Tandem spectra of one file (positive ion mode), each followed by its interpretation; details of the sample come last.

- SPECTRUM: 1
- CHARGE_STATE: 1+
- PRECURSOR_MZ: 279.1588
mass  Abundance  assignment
149.0233  100  C8H5O3+
262.2249  7
//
C16H23O4+; most likely C16H22O4 as [M+H]+. No structure assigned. Likely class: Benzene and substituted derivatives. Retention time: 4.3 min.
Candidates for C16H22O4 [M+H]+, with the chance of each: Dibutyl phthalate, CCCCOC(=O)c1ccccc1C(=O)OCCCC: 0.30; Diisobutyl phthalate, CC(C)COC(=O)c1ccccc1C(=O)OCC(C)C: 0.07; MEHP, CCCCC(CC)COC(=O)c1ccccc1C(=O)O: 0.05; other: 0.58

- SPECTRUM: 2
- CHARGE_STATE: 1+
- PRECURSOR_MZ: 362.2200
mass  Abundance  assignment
362.2205  100  precursor
261.1000  34  C15H14N2NaO+
218.0944  4  C14H13NNa+
319.2143  3  C20H28N2Na+ (HNCO lost)
163.1117  2  C11H15O+
//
Tentative composition C21H29N3NaO+. Retention time: 2.9 min.
Candidates for C21H29N3O [M+Na]+, with the chance of each: disopyramide, CC(C)N(CCC(C(N)=O)(c1ccccc1)c1ccccn1)C(C)C: 0.15; other: 0.85

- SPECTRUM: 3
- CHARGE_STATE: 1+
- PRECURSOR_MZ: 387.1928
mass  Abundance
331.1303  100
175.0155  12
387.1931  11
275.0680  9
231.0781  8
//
Neutral losses: C4H8 to 331.1303. Tentative formulas, best first: C19H32O6P+ (100% of fragment height). Retention time: 4.3 min.

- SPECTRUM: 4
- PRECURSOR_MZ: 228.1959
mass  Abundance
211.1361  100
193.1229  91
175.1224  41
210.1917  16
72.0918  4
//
Ion formula C13H26NO2+; adduct and structure open. A better scan would help confirm this. Some main peaks are unassigned, so the spectrum may be mixed. Retention time: 3.2 min.

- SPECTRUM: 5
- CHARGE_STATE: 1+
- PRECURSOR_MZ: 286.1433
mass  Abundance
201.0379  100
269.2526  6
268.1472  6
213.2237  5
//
Tentative composition C17H20NO3+. Some main peaks are unassigned, so the spectrum may be mixed. Retention time: 4.0 min.

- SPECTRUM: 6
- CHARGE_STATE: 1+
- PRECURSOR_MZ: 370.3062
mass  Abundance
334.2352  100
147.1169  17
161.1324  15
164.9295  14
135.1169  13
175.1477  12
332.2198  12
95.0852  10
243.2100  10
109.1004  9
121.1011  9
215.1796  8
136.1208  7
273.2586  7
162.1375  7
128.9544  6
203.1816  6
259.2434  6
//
Fragments with one fitting formula: 161.1324 C12H17+, 147.1169 C11H15+, 135.1169 C10H15+, 121.1011 C9H13+, 95.0852 C7H11+. Retention time: 3.9 min.

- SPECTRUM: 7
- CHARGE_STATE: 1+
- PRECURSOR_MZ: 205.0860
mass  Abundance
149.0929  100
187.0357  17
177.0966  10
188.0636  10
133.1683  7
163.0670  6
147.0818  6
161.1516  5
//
Tentative composition C12H13O3+. A better scan would help confirm this. Some main peaks are unassigned, so the spectrum may be mixed. Retention time: 3.1 min.

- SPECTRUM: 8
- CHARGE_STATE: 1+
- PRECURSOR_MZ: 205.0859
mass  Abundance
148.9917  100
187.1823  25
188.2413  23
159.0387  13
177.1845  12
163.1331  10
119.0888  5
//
Tentative composition C12H13O3+. A better scan would help confirm this. Some main peaks are unassigned, so the spectrum may be mixed. Retention time: 2.9 min.

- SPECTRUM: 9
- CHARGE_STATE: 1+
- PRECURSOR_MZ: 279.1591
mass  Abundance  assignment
149.0233  100  C8H5O3+
146.0636  5
//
Tentative composition C16H23O4+. Retention time: 3.0 min.
Candidates for C16H22O4 [M+H]+, with the chance of each: Dibutyl phthalate, CCCCOC(=O)c1ccccc1C(=O)OCCCC: 0.27; other: 0.73

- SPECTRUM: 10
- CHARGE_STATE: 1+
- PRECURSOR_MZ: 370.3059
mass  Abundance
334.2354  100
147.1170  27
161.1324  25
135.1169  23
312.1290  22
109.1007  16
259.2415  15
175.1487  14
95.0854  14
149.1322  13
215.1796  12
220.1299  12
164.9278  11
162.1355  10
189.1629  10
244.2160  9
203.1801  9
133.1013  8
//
Fragments with one fitting formula: 161.1324 C12H17+, 149.1322 C11H17+, 147.1170 C11H15+, 135.1169 C10H15+, 133.1013 C10H13+, 109.1007 C8H13+, 95.0854 C7H11+. Retention time: 4.1 min.

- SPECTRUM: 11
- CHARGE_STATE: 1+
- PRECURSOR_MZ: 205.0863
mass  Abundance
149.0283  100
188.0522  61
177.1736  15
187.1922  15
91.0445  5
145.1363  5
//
Tentative composition C12H13O3+. A better scan would help confirm this. Some main peaks are unassigned, so the spectrum may be mixed. Retention time: 2.5 min.

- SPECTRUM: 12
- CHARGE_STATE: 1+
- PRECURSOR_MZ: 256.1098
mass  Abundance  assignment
184.0522  100  C9H11ClNO+ (C4H8O lost)
238.0991  64  C13H17ClNO+ (H2O lost)
256.1101  42  precursor
184.0335  28
166.0417  25  C9H9ClN+ (C4H10O2 lost)
167.0258  11  C9H8ClO+ (C4H11NO lost)
//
Tentatively Radafaxine, CC1NC(C)(C)COC1(O)c1cccc(Cl)c1 or a related isomer (C13H18ClNO2, [M+H]+). Retention time: 3.6 min.
Candidates for C13H18ClNO2 [M+H]+, with the chance of each: Radafaxine, CC1NC(C)(C)COC1(O)c1cccc(Cl)c1: 0.41; hydroxybupropion, CC(NC(C)(C)CO)C(=O)c1cccc(Cl)c1: 0.37; 2-(4-chlorophenyl)-3,5,5-trimethylmorpholin-2-ol, CC1NC(C)(C)COC1(O)c1ccc(Cl)cc1: 0.03; other: 0.19

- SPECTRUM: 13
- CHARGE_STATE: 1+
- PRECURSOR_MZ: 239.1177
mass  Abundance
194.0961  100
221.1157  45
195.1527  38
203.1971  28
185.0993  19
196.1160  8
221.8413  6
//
Tentative composition C15H15N2O+. Retention time: 2.8 min.

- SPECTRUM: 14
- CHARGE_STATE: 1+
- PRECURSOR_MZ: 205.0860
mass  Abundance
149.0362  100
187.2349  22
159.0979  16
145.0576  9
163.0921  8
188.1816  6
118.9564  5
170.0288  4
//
Tentative composition C12H13O3+. A better scan would help confirm this. Some main peaks are unassigned, so the spectrum may be mixed. Retention time: 3.3 min.

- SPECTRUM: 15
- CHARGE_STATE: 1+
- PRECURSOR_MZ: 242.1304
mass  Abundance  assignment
168.0577  100  C9H11ClN+ (C4H10O lost)
186.0683  52  C9H13ClNO+ (C4H8 lost)
242.1310  40  precursor
//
[M+H]+ of C13H20ClNO, probably threo-Dihydrobupropion, CC(NC(C)(C)C)C(O)c1cccc(Cl)c1. Likely class: Benzene and substituted derivatives. Retention time: 3.3 min.
Candidates for C13H20ClNO [M+H]+, with the chance of each: threo-Dihydrobupropion, CC(NC(C)(C)C)C(O)c1cccc(Cl)c1: 0.74; 2-[tert-butyl(methyl)amino]-1-(2-chlorophenyl)ethanol, CN(CC(O)c1ccccc1Cl)C(C)(C)C (in silico): 0.03; other: 0.23

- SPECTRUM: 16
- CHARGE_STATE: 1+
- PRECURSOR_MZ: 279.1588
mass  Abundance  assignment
149.0233  100  C8H5O3+
261.2211  5
262.2243  5
//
C16H23O4+; most likely C16H22O4 as [M+H]+. No structure assigned. Likely class: Benzene and substituted derivatives. Retention time: 4.1 min.
Candidates for C16H22O4 [M+H]+, with the chance of each: Dibutyl phthalate, CCCCOC(=O)c1ccccc1C(=O)OCCCC: 0.30; Diisobutyl phthalate, CC(C)COC(=O)c1ccccc1C(=O)OCC(C)C: 0.07; MEHP, CCCCC(CC)COC(=O)c1ccccc1C(=O)O: 0.05; other: 0.58

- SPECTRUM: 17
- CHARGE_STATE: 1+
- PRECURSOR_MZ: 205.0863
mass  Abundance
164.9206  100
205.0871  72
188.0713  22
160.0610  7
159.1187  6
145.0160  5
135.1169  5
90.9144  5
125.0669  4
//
Reads as inorganic or metal-containing ion. A better scan would help confirm this. Retention time: 2.5 min.

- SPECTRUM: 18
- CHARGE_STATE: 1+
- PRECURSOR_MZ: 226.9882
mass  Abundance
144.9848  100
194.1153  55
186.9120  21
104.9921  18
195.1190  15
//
Likely salt cluster ion: C4H7O5Na4+. A better scan would help confirm this. Retention time: 2.7 min.

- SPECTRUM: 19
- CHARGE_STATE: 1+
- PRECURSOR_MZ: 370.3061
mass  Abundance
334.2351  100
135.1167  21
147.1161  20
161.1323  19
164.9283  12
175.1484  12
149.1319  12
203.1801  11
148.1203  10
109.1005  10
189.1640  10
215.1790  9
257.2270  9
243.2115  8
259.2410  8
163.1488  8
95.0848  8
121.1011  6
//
Fragments with one fitting formula: 161.1323 C12H17+, 149.1319 C11H17+, 147.1161 C11H15+, 135.1167 C10H15+, 121.1011 C9H13+, 109.1005 C8H13+. Retention time: 3.7 min.

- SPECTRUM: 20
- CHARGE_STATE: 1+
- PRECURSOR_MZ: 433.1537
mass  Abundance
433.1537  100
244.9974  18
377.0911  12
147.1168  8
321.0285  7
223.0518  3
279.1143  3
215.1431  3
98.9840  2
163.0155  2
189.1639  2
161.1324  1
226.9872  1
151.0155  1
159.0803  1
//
Neutral losses: C4H8 to 377.0911. Fragments with one fitting formula: 161.1324 C12H17+, 147.1168 C11H15+. Retention time: 3.9 min.

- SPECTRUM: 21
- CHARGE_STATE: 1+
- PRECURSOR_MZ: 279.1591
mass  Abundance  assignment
149.0234  100  C8H5O3+
//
C16H23O4+; most likely C16H22O4 as [M+H]+. No structure assigned. Likely class: Benzene and substituted derivatives. Retention time: 3.4 min.
Candidates for C16H22O4 [M+H]+, with the chance of each: Dibutyl phthalate, CCCCOC(=O)c1ccccc1C(=O)OCCCC: 0.30; Diisobutyl phthalate, CC(C)COC(=O)c1ccccc1C(=O)OCC(C)C: 0.07; MEHP, CCCCC(CC)COC(=O)c1ccccc1C(=O)O: 0.05; other: 0.58

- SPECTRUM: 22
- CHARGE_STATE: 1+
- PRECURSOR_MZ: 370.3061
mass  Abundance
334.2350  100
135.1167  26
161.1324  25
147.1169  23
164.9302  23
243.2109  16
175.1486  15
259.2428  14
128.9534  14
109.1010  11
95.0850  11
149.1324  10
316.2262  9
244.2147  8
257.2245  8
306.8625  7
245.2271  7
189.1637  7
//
Fragments with one fitting formula: 161.1324 C12H17+, 149.1324 C11H17+, 147.1169 C11H15+, 135.1167 C10H15+, 109.1010 C8H13+, 95.0850 C7H11+. Retention time: 3.5 min.

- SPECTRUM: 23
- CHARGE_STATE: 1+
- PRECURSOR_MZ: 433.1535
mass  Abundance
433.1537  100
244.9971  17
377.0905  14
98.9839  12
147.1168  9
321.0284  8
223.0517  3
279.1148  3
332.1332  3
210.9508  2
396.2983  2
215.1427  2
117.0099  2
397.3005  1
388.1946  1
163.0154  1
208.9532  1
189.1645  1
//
Fragments with one fitting formula: 147.1168 C11H15+. Retention time: 4.3 min.

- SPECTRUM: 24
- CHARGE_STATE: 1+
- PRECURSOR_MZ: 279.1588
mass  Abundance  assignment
149.0233  100  C8H5O3+
//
C16H23O4+; most likely C16H22O4 as [M+H]+. No structure assigned. Likely class: Benzene and substituted derivatives. Retention time: 3.8 min.
Candidates for C16H22O4 [M+H]+, with the chance of each: Dibutyl phthalate, CCCCOC(=O)c1ccccc1C(=O)OCCCC: 0.30; Diisobutyl phthalate, CC(C)COC(=O)c1ccccc1C(=O)OCC(C)C: 0.07; MEHP, CCCCC(CC)COC(=O)c1ccccc1C(=O)O: 0.05; other: 0.58

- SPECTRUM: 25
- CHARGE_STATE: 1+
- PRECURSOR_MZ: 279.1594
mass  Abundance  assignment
149.0233  100  C8H5O3+
128.9535  4
//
Tentative composition C16H23O4+. Retention time: 2.5 min.
Candidates for C16H22O4 [M+H]+, with the chance of each: Dibutyl phthalate, CCCCOC(=O)c1ccccc1C(=O)OCCCC: 0.27; other: 0.73

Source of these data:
Source: Homo sapiens
Preparation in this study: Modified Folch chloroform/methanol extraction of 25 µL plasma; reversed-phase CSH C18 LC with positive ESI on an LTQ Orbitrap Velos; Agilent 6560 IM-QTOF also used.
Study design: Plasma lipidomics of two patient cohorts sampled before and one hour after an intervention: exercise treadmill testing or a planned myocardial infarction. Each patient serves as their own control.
Sample: material: plasma; method: LC-MS positive mode, Orbitrap Velos, CSH column; extract: modified Folch chloroform/methanol
Data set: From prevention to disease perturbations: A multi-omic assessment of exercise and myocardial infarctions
